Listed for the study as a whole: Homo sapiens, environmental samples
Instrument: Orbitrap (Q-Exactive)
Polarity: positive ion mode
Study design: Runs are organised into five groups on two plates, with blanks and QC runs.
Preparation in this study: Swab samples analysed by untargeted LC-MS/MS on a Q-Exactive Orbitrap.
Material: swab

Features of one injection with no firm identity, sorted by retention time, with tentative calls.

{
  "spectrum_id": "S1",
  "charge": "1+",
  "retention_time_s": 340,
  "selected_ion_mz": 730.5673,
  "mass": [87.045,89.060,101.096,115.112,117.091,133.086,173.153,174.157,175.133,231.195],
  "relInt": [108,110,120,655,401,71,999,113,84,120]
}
C37H80NO12+; most likely C37H76O12 as [M+NH4]+. No structure assigned. Class: Organooxygen compounds. Estimated probability 0.89.
Ranked candidates for C37H76O12 [M+NH4]+: CCCCOCC(C)OCC(C)OCC(C)OCC(C)OCC(C)OCC(C)OCC(C)OCC(C)OCC(C)OCC(C)OCC(C)O: 0.38 | CCCCOC(C)COC(C)COC(C)COC(C)COC(C)COC(C)COC(C)COC(C)COC(C)COC(C)COC(C)CO: 0.13 | CCCCOCCCOCCCOCCCOCCCOCCCOCCCOCCCOCCCOCCCOCCCOCCCO: 0.03 | something else: 0.46

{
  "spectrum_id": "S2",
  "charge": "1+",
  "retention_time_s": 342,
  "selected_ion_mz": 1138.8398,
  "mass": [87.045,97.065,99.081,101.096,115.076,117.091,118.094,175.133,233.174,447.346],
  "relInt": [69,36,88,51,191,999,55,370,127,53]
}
Tentatively CC(O)COC(C)COC(C)COC(C)COC(C)COC(C)COC(C)COC(C)COC(C)COC(C)COC(C)COC(C)COC(C)COC(C)COC(C)COC(C)COC(C)COC(C)COC(C)CO (C57H116O20, [M+NH4]+). Estimated probability 0.62.
Ranked candidates for C57H116O20 [M+NH4]+: CC(O)COC(C)COC(C)COC(C)COC(C)COC(C)COC(C)COC(C)COC(C)COC(C)COC(C)COC(C)COC(C)COC(C)COC(C)COC(C)COC(C)COC(C)COC(C)CO: 0.62 | something else: 0.38

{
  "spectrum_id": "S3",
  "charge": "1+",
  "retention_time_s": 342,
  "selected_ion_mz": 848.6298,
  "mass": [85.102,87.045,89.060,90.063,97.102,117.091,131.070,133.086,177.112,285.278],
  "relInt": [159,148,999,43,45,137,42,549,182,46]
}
C42H90NO15+; most likely C42H86O15 as [M+NH4]+. No structure assigned. Class: Organooxygen compounds. Estimated probability 0.78.
Ranked candidates for C42H86O15 [M+NH4]+: CCCCCCCCCCCCCCOCCOCCOCCOCCOCCOCCOCCOCCOCCOCCOCCOCCOCCOCCO: 0.47 | something else: 0.53

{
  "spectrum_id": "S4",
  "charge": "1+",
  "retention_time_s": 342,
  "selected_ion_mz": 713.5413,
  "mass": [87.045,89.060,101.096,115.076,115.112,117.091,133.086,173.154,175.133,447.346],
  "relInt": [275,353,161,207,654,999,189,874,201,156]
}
Tentative composition C37H77O12+. Another ion of the same compound would help confirm this. Estimated probability 0.82.

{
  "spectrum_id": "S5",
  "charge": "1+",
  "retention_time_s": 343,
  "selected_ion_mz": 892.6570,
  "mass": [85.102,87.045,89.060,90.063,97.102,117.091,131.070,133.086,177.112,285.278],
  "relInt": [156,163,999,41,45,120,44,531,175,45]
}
[M+NH4]+ of C44H90O16; a weak lead is CCCCCCCCCCCCCCOCCOCCOCCOCCOCCOCCOCCOCCOCCOCCOCCOCCOCCOCCOCCO or something close to it. Estimated probability 0.52.
Ranked candidates for C44H90O16 [M+NH4]+: CCCCCCCCCCCCCCOCCOCCOCCOCCOCCOCCOCCOCCOCCOCCOCCOCCOCCOCCOCCO: 0.33 | something else: 0.67

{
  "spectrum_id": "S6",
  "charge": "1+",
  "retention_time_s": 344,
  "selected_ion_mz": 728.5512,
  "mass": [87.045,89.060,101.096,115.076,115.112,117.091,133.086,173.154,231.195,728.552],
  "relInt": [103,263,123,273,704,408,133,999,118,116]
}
Tentative composition C37H78NO12+. Another ion of the same compound would help confirm this. Estimated probability 0.63.

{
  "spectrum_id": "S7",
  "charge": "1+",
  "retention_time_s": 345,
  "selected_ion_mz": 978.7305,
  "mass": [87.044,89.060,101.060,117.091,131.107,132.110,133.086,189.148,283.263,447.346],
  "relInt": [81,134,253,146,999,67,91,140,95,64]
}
C49H104NO17+; most likely C49H100O17 as [M+NH4]+. No structure assigned. This scan alone may not settle the call. Estimated probability 0.76.

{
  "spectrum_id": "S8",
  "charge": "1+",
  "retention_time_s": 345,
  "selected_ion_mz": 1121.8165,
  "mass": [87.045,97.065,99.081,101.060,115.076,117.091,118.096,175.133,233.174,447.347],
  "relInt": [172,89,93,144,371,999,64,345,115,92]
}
Tentative composition C57H117O20+. Another ion of the same compound would help confirm this. Estimated probability 0.68.

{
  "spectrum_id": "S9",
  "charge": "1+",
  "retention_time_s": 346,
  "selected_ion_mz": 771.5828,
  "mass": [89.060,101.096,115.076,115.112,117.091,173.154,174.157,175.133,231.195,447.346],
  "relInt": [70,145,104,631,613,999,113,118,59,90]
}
C40H83O13+; most likely C40H82O13 as [M+H]+. No structure assigned. Class: Organooxygen compounds. Estimated probability 0.81.
Ranked candidates for C40H82O13 [M+H]+: CCCCOC(C)COC(C)COC(C)COC(C)COC(C)COC(C)COC(C)COC(C)COC(C)COC(C)COC(C)COC(C)CO: 0.16 | CCCCOCC(C)OCC(C)OCC(C)OCC(C)OCC(C)OCC(C)OCC(C)OCC(C)OCC(C)OCC(C)OCC(C)OCC(C)O: 0.15 | CCCCOCCCOCCCOCCCOCCCOCCCOCCCOCCCOCCCOCCCOCCCOCCCOCCCO: 0.04 | something else: 0.65

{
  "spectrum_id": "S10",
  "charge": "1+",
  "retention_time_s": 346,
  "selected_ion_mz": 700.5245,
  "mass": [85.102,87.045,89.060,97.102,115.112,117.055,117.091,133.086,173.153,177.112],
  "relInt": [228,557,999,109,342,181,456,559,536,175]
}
Small ions: 117.091 C6H13O2+, 115.112 C7H15O+, 89.060 C4H9O2+, 87.045 C4H7O2+, 85.102 C6H13+. Formula: undetermined. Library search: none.

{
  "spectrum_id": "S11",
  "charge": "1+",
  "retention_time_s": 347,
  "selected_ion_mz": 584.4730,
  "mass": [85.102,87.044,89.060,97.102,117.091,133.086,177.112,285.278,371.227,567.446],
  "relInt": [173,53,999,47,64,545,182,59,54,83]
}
[M+NH4]+ of C30H62O9; a weak lead is CCCCCCCCCCCCCCOCCOCCOCCOCCOCCOCCOCCOCCO or something close to it. Class: Organooxygen compounds. Estimated probability 0.65.
Ranked candidates for C30H62O9 [M+NH4]+: CCCCCCCCCCCCCCOCCOCCOCCOCCOCCOCCOCCOCCO: 0.65 | something else: 0.35

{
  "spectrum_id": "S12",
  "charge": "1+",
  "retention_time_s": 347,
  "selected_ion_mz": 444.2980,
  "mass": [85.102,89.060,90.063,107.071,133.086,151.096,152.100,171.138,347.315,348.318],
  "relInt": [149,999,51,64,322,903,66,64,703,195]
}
Likely 2-[2-(2-tetradecoxyethoxy)ethoxy]ethyl hydrogen sulfate, CCCCCCCCCCCCCCOCCOCCOCCOS(=O)(=O)O or a close isomer (C20H42O7S, [M+NH4]+). Class: Organic sulfuric acids and derivatives. Estimated probability 0.72.
Ranked candidates for C20H42O7S [M+NH4]+: 2-[2-(2-tetradecoxyethoxy)ethoxy]ethyl hydrogen sulfate, CCCCCCCCCCCCCCOCCOCCOCCOS(=O)(=O)O: 0.72 | something else: 0.28

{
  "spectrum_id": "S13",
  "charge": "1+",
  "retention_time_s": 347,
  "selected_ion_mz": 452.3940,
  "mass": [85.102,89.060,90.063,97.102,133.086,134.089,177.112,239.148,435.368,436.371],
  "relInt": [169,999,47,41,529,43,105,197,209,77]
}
Mass differences fit NH3 to 435.368. [M+NH4]+ of C24H50O6; a weak lead is CCCCCCCCCCCCCCOCCOCCOCCOCCOCCO or something close to it. Class: Organooxygen compounds. Estimated probability 0.55.
Ranked candidates for C24H50O6 [M+NH4]+: CCCCCCCCCCCCCCOCCOCCOCCOCCOCCO: 0.55 | something else: 0.45

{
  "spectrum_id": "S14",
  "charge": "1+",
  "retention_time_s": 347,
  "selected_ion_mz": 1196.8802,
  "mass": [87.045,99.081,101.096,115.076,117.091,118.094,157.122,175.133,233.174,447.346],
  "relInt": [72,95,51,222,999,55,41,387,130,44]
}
Tentatively CC(O)COC(C)COC(C)COC(C)COC(C)COC(C)COC(C)COC(C)COC(C)COC(C)COC(C)COC(C)COC(C)COC(C)COC(C)COC(C)COC(C)COC(C)COC(C)COC(C)CO (C60H122O21, [M+NH4]+). Estimated probability 0.66.
Ranked candidates for C60H122O21 [M+NH4]+: CC(O)COC(C)COC(C)COC(C)COC(C)COC(C)COC(C)COC(C)COC(C)COC(C)COC(C)COC(C)COC(C)COC(C)COC(C)COC(C)COC(C)COC(C)COC(C)COC(C)CO: 0.66 | something else: 0.34

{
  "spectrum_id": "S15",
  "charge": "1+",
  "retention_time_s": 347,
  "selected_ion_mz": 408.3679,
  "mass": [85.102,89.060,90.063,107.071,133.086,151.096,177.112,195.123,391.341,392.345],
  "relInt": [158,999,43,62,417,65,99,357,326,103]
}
Mass differences fit NH3 to 391.341. [M+NH4]+ of C22H46O5; a weak lead is 2-[2-[2-(2-tetradecoxyethoxy)ethoxy]ethoxy]ethanol, CCCCCCCCCCCCCCOCCOCCOCCOCCO or something close to it. Class: Organooxygen compounds. Estimated probability 0.69.
Ranked candidates for C22H46O5 [M+NH4]+: 2-[2-[2-(2-tetradecoxyethoxy)ethoxy]ethoxy]ethanol, CCCCCCCCCCCCCCOCCOCCOCCOCCO: 0.69 | something else: 0.31

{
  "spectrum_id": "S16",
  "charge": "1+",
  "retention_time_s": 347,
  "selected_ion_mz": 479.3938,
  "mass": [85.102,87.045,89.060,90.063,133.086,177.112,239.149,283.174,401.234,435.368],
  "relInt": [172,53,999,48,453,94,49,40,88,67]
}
[M+H]+ of C26H54O7; a weak lead is 3,6,9,12,15,18-Hexaoxadotriacontan-1-ol, CCCCCCCCCCCCCCOCCOCCOCCOCCOCCOCCO or something close to it. Class: Organooxygen compounds. Estimated probability 0.57.
Ranked candidates for C26H54O7 [M+H]+: 3,6,9,12,15,18-Hexaoxadotriacontan-1-ol, CCCCCCCCCCCCCCOCCOCCOCCOCCOCCOCCO: 0.57 | something else: 0.43

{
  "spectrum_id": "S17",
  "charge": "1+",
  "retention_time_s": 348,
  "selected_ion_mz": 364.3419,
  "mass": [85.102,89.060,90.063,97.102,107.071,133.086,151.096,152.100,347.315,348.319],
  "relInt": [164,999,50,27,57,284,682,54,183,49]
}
Mass differences fit NH3 to 347.315. [M+NH4]+ of C20H42O4; a weak lead is 2-[2-(2-tetradecoxyethoxy)ethoxy]ethanol, CCCCCCCCCCCCCCOCCOCCOCCO or something close to it. Class: Organooxygen compounds. Estimated probability 0.61.
Ranked candidates for C20H42O4 [M+NH4]+: 2-[2-(2-tetradecoxyethoxy)ethoxy]ethanol, CCCCCCCCCCCCCCOCCOCCOCCO: 0.61 | something else: 0.39

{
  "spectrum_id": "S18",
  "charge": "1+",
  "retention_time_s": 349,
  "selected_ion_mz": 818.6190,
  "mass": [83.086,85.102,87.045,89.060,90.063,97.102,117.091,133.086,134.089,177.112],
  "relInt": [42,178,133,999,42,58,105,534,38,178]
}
[M+NH4]+ of C41H84O14; a weak lead is CCCCCCCCCCCCCCCOCCOCCOCCOCCOCCOCCOCCOCCOCCOCCOCCOCCOCCO or something close to it. Estimated probability 0.50.
Ranked candidates for C41H84O14 [M+NH4]+: CCCCCCCCCCCCCCCOCCOCCOCCOCCOCCOCCOCCOCCOCCOCCOCCOCCOCCO: 0.50 | something else: 0.50

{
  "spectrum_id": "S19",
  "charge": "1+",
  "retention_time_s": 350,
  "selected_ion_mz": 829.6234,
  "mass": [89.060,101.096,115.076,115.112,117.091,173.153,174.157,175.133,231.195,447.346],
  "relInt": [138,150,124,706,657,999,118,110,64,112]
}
Tentative composition C43H89O14+. Another ion of the same compound would help confirm this. Estimated probability 0.74.

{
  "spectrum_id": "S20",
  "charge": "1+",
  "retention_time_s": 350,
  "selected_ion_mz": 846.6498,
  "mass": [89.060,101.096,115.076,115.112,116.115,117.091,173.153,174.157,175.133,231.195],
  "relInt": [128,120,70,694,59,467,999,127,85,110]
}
C43H92NO14+; most likely C43H88O14 as [M+NH4]+. No structure assigned. Class: Organooxygen compounds. Estimated probability 0.83.
Ranked candidates for C43H88O14 [M+NH4]+: CCCCOCC(C)OCC(C)OCC(C)OCC(C)OCC(C)OCC(C)OCC(C)OCC(C)OCC(C)OCC(C)OCC(C)OCC(C)OCC(C)O (in silico): 0.17 | CCCCOC(C)COC(C)COC(C)COC(C)COC(C)COC(C)COC(C)COC(C)COC(C)COC(C)COC(C)COC(C)COC(C)CO: 0.09 | something else: 0.74

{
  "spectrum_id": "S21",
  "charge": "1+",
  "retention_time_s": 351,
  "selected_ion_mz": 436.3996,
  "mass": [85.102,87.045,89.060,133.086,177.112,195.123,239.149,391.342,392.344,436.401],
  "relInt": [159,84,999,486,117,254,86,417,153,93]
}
Mass differences fit C2H7N to 391.342. [M+NH4]+ of C24H50O5; a weak lead is 2-[2-[2-(2-hexadecoxyethoxy)ethoxy]ethoxy]ethanol, CCCCCCCCCCCCCCCCOCCOCCOCCOCCO or something close to it. Estimated probability 0.50.
Ranked candidates for C24H50O5 [M+NH4]+: 2-[2-[2-(2-hexadecoxyethoxy)ethoxy]ethoxy]ethanol, CCCCCCCCCCCCCCCCOCCOCCOCCOCCO: 0.50 | something else: 0.50

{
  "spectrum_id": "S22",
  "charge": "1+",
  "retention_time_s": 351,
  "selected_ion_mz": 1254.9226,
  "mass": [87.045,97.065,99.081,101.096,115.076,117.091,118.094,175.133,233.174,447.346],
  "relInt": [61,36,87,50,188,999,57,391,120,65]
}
Likely CC(O)COC(C)COC(C)COC(C)COC(C)COC(C)COC(C)COC(C)COC(C)COC(C)COC(C)COC(C)COC(C)COC(C)COC(C)COC(C)COC(C)COC(C)COC(C)COC(C)COC(C)CO (C63H128O22, [M+NH4]+). Estimated probability 0.76.
Ranked candidates for C63H128O22 [M+NH4]+: CC(O)COC(C)COC(C)COC(C)COC(C)COC(C)COC(C)COC(C)COC(C)COC(C)COC(C)COC(C)COC(C)COC(C)COC(C)COC(C)COC(C)COC(C)COC(C)COC(C)COC(C)CO: 0.76 | something else: 0.24

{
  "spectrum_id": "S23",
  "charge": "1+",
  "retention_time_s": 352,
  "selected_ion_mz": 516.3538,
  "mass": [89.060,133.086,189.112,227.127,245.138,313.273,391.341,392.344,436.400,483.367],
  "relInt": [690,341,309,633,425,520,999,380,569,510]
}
Mass differences fit C8H13NO5 to 313.273. Small ions: 89.060 C4H9O2+. Tentative formulas, best first: C27H50NO8+ (72% of fragment height). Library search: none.

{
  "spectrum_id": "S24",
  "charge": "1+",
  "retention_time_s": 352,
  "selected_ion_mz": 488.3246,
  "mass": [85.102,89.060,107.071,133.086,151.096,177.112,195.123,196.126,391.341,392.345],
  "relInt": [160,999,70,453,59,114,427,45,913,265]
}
Likely CCCCCCCCCCCCCCOCCOCCOCCOCCOS(=O)(=O)O or a close isomer (C22H46O8S, [M+NH4]+). Class: Organic sulfuric acids and derivatives. Estimated probability 0.74.
Ranked candidates for C22H46O8S [M+NH4]+: CCCCCCCCCCCCCCOCCOCCOCCOCCOS(=O)(=O)O: 0.74 | something else: 0.26

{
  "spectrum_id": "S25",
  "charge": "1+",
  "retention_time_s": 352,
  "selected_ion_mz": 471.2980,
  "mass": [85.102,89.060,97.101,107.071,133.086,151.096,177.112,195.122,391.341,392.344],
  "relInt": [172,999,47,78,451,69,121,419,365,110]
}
Mass differences fit SO3 to 391.341. [M+H]+ of C22H46O8S; a weak lead is CCCCCCCCCCCCCCOCCOCCOCCOCCOS(=O)(=O)O or something close to it. Class: Organic sulfuric acids and derivatives. Estimated probability 0.53.
Ranked candidates for C22H46O8S [M+H]+: CCCCCCCCCCCCCCOCCOCCOCCOCCOS(=O)(=O)O: 0.53 | something else: 0.47

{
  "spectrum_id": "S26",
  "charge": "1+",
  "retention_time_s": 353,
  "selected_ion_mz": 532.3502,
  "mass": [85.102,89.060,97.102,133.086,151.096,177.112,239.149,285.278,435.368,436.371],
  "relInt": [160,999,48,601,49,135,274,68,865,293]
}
[M+NH4]+ of C24H50O9S; a weak lead is CCCCCCCCCCCCCCOCCOCCOCCOCCOCCOS(=O)(=O)O or something close to it. Class: Organic sulfuric acids and derivatives. Estimated probability 0.59.
Ranked candidates for C24H50O9S [M+NH4]+: CCCCCCCCCCCCCCOCCOCCOCCOCCOCCOS(=O)(=O)O: 0.59 | something else: 0.41

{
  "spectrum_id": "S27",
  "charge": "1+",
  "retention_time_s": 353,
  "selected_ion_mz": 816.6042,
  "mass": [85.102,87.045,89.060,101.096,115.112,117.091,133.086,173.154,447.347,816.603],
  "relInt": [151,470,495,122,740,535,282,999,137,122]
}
C41H86NO14+; most likely C41H82O14 as [M+NH4]+. No structure assigned. This scan alone may not settle the call. Estimated probability 0.84.
Ranked candidates for C41H82O14 [M+NH4]+: CCCCCCCCCCCCCCCCC(=O)OCCOCCOCCOCCOCCOCCOCCOCCOCCOCCOCCOCCO (in silico): 0.16 | something else: 0.84

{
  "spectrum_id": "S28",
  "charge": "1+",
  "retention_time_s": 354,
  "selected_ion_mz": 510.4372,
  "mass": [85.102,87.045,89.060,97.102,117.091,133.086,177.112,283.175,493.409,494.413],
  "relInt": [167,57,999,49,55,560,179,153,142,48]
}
[M+NH4]+ of C27H56O7; a weak lead is CCCCCCCCCCCCCCCOCCOCCOCCOCCOCCOCCO or something close to it. Class: Organooxygen compounds. Estimated probability 0.51.
Ranked candidates for C27H56O7 [M+NH4]+: CCCCCCCCCCCCCCCOCCOCCOCCOCCOCCOCCO: 0.51 | something else: 0.49

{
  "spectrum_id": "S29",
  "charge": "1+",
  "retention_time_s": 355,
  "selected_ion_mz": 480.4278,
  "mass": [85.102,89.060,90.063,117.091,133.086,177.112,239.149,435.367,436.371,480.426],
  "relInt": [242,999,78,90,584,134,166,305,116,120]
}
[M+NH4]+ of C26H54O6; a weak lead is 2-[2-[2-[2-(2-hexadecoxyethoxy)ethoxy]ethoxy]ethoxy]ethanol, CCCCCCCCCCCCCCCCOCCOCCOCCOCCOCCO or something close to it. Estimated probability 0.58.
Ranked candidates for C26H54O6 [M+NH4]+: 2-[2-[2-[2-(2-hexadecoxyethoxy)ethoxy]ethoxy]ethoxy]ethanol, CCCCCCCCCCCCCCCCOCCOCCOCCOCCOCCO: 0.58 | something else: 0.42

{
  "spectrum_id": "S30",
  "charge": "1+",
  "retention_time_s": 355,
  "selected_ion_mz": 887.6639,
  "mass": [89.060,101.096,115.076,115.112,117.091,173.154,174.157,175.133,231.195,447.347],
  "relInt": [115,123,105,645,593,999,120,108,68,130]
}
Tentative composition C46H95O15+. Estimated probability 0.61.
Ranked candidates for C46H94O15 [M+H]+: CCCCOCC(C)OCC(C)OCC(C)OCC(C)OCC(C)OCC(C)OCC(C)OCC(C)OCC(C)OCC(C)OCC(C)OCC(C)OCC(C)OCC(C)O: 0.18 | CCCCOC(C)COC(C)COC(C)COC(C)COC(C)COC(C)COC(C)COC(C)COC(C)COC(C)COC(C)COC(C)COC(C)COC(C)CO: 0.12 | something else: 0.70

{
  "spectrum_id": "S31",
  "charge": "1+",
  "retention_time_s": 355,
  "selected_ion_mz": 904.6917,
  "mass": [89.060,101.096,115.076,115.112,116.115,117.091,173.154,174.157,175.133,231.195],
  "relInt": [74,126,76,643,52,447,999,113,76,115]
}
Tentative composition C46H98NO15+. Class: Organooxygen compounds. Estimated probability 0.66.
Ranked candidates for C46H94O15 [M+NH4]+: CCCCOCC(C)OCC(C)OCC(C)OCC(C)OCC(C)OCC(C)OCC(C)OCC(C)OCC(C)OCC(C)OCC(C)OCC(C)OCC(C)OCC(C)O: 0.43 | CCCCOC(C)COC(C)COC(C)COC(C)COC(C)COC(C)COC(C)COC(C)COC(C)COC(C)COC(C)COC(C)COC(C)COC(C)CO: 0.09 | something else: 0.48

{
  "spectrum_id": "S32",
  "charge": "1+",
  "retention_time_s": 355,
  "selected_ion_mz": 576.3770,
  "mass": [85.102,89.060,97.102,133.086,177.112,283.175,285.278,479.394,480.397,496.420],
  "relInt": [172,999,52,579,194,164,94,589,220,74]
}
[M+NH4]+ of C26H54O10S; a weak lead is CCCCCCCCCCCCCCOCCOCCOCCOCCOCCOCCOS(=O)(=O)O or something close to it. Class: Organic sulfuric acids and derivatives. Estimated probability 0.54.
Ranked candidates for C26H54O10S [M+NH4]+: CCCCCCCCCCCCCCOCCOCCOCCOCCOCCOCCOS(=O)(=O)O: 0.54 | something else: 0.46

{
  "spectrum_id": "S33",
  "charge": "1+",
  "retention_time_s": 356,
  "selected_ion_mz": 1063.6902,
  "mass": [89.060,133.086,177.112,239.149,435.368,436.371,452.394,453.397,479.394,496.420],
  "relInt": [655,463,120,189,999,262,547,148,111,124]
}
Small ions: 89.060 C4H9O2+. Formula: undetermined. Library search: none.

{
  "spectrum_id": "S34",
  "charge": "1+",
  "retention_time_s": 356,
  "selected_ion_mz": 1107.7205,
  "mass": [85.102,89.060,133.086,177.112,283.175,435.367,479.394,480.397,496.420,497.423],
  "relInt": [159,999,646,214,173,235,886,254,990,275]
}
Small ions: 89.060 C4H9O2+, 85.102 C6H13+. Formula: undetermined. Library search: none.
